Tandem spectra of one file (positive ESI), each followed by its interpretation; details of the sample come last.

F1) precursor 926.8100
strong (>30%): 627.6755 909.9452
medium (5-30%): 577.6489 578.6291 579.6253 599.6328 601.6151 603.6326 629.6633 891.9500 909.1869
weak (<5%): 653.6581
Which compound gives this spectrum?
Ion formula probably C59H106NO6+. The selected precursor is its M+2 isotope peak. Retention time: 1671 s.

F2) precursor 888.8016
strong (>30%): 589.5825 591.5576 601.5587 [C40H73O3+] 871.8275
medium (5-30%): 575.5496 577.5806 587.5527 603.5703 [C40H75O3+] 615.5754 853.8196
What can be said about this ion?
Ion formula probably C56H106NO6+. Retention time: 1685 s.

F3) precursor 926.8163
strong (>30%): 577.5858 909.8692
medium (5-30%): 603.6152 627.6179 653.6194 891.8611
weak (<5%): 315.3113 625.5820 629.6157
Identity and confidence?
The ion is C59H108NO6+. A better scan would help confirm this. Some main peaks are unassigned, so the spectrum may be mixed. Retention time: 1680 s.

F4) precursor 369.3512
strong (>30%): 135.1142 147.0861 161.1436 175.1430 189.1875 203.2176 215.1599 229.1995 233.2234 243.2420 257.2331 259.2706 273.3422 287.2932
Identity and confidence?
Ion formula probably C27H45+. A better scan would help confirm this. Some main peaks are unassigned, so the spectrum may be mixed. Retention time: 1676 s.

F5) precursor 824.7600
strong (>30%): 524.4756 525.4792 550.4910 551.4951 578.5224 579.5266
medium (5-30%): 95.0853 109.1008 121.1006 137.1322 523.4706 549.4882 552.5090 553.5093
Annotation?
Ion formula probably C51H100NO6+. The selected precursor is its M+2 isotope peak. Retention time: 1665 s.

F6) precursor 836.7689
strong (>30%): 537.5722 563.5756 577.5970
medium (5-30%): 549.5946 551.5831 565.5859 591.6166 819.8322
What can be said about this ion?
Ion formula probably C52H102NO6+. A better scan would help confirm this. Retention time: 1677 s.

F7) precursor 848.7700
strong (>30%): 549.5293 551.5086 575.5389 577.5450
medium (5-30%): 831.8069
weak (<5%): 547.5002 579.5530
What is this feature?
The ion is C53H102NO6+. A better scan would help confirm this. Retention time: 1678 s.

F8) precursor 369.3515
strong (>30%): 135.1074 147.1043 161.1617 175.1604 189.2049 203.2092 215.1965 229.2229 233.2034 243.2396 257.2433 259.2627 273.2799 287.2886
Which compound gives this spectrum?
The ion is C27H45+. A better scan would help confirm this. Some main peaks are unassigned, so the spectrum may be mixed. Retention time: 1705 s.

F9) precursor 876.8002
strong (>30%): 577.5772 603.5750
medium (5-30%): 575.6359 579.5739 [C38H75O3+] 859.8497
Which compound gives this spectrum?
Ion formula probably C55H106NO6+. Retention time: 1697 s.

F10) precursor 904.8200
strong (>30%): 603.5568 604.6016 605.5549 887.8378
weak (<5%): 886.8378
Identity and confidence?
Ion formula probably C57H108NO6+. The selected precursor is its M+2 isotope peak. Retention time: 1691 s.

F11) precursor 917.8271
strong (>30%): 603.5724 [C40H75O3+] 604.6022 [C40H78NO2+] 617.6938 [C44H89+] 618.6013 900.8793
medium (5-30%): 590.5703 592.5811 601.5643 602.5994 619.6473 620.6361 [C41H82NO2+] 629.6996 630.6054 [C38H80NO5+] 899.8969
What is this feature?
The ion is C57H109N2O6+. Another ion of the same compound would help confirm this. Retention time: 1701 s.

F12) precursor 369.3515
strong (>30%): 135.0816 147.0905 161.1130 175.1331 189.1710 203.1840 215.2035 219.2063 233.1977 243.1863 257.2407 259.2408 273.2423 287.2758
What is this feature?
Ion formula probably C27H45+. A better scan would help confirm this. Some main peaks are unassigned, so the spectrum may be mixed. Retention time: 1685 s.

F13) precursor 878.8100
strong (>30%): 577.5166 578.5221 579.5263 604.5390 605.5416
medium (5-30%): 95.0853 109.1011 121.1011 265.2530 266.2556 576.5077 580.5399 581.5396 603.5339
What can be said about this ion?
Ion formula probably C55H106NO6+. The selected precursor is its M+2 isotope peak. Retention time: 1698 s.

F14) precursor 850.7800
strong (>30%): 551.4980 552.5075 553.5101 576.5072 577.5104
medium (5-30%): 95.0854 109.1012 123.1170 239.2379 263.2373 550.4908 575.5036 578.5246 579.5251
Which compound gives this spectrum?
Ion formula probably C53H102NO6+. The selected precursor is its M+2 isotope peak. Retention time: 1670 s.

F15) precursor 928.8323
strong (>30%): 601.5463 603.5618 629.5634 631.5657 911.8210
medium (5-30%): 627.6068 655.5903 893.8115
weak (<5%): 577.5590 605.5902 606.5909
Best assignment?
The ion is C59H110NO6+. Retention time: 1697 s.

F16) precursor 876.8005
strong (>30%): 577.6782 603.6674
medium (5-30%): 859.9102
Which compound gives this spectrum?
The ion is C55H106NO6+. A better scan would help confirm this. Retention time: 1687 s.

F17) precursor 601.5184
strong (>30%): 95.0854 [C7H11+] 109.1012 [C8H13+] 121.1013 [C9H13+] 601.5197 [precursor]
medium (5-30%): 93.0698 [C7H9+] 97.1011 [C7H13+] 107.0856 [C8H11+] 123.1170 [C9H15+] 135.1171 [C10H15+] 137.1328 [C10H17+] 149.1328 [C11H17+] 163.1483 [C12H19+] 263.2374 [C18H31O+] 265.2530 [C18H33O+]
Identity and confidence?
Ion formula probably C39H69O4+. Retention time: 1674 s.

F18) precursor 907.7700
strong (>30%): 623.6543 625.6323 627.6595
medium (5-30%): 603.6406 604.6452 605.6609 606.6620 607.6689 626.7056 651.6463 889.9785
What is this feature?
The ion is C57H104NaO6+. A better scan would help confirm this. Retention time: 1699 s.

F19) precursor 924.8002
strong (>30%): 577.5439 907.7977 [C59H105NO5+•]
medium (5-30%): 313.2526 [C22H33O+] 603.5828 605.5851 [C40H77O3+] 623.5212 625.5447 [C41H71NO3+•] 651.5444 [C39H73NO6+•]
weak (<5%): 627.5729 [C42H75O3+] 889.8218
What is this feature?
Ion formula probably C59H106NO6+. A better scan would help confirm this. Retention time: 1671 s.

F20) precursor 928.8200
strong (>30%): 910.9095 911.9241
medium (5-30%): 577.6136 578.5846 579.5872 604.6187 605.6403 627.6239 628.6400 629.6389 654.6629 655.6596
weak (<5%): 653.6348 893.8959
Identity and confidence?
The ion is C59H108NO6+. The selected precursor is its M+2 isotope peak. Retention time: 1679 s.

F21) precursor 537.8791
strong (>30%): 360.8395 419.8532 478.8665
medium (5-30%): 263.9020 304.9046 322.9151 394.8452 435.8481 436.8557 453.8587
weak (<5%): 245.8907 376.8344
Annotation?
Reads as inorganic or metal-containing ion. Retention time: 1705 s.

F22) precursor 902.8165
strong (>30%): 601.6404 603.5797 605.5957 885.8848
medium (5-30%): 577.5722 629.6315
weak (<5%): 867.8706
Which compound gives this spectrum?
Ion formula probably C57H108NO6+. Retention time: 1702 s.

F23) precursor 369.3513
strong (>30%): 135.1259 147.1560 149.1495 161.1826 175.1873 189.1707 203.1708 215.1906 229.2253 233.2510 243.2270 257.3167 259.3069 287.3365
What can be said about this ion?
The ion is C27H45+. A better scan would help confirm this. Some main peaks are unassigned, so the spectrum may be mixed. Retention time: 1695 s.

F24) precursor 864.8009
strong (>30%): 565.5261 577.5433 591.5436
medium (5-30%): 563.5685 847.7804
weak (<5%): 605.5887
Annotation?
The ion is C54H106NO6+. Retention time: 1703 s.

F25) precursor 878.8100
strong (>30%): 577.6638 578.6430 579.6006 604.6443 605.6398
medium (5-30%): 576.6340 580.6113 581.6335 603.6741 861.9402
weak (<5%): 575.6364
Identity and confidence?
Ion formula probably C55H106NO6+. The selected precursor is its M+2 isotope peak. Retention time: 1698 s.

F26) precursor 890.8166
strong (>30%): 591.5582 603.5617 [C39H73NO3+•]
medium (5-30%): 577.5519 593.5362 617.5891 [C41H77O3+] 873.8098
weak (<5%): 589.6055
Best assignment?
Ion formula probably C56H108NO6+. Retention time: 1703 s.

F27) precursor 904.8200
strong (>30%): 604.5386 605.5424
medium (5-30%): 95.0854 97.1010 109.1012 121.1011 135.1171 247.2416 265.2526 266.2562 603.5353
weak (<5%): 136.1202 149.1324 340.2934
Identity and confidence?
Ion formula probably C57H108NO6+. The selected precursor is its M+2 isotope peak. Retention time: 1690 s.

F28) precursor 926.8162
strong (>30%): 605.6009 [C44H77+] 909.8711
medium (5-30%): 287.2560 603.5814 625.5906 [C43H77O2+] 627.6085 [C43H79O2+]
Best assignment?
Ion C59H108NO6+, likely [M+NH4]+ of C59H104O6; structure open. Retention time: 1689 s.

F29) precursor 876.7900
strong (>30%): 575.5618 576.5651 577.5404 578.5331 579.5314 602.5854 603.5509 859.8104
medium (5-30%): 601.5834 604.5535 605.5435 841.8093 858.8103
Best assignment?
Ion formula probably C55H104NO6+. The selected precursor is its M+2 isotope peak. Retention time: 1663 s.

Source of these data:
Acquired on: LTQ Velos ETD
Preparation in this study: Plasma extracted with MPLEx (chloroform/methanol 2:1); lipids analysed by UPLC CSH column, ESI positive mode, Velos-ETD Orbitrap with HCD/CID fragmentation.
Method: LC-MS/MS lipidomics, positive mode
Run type: pooled QC
Title: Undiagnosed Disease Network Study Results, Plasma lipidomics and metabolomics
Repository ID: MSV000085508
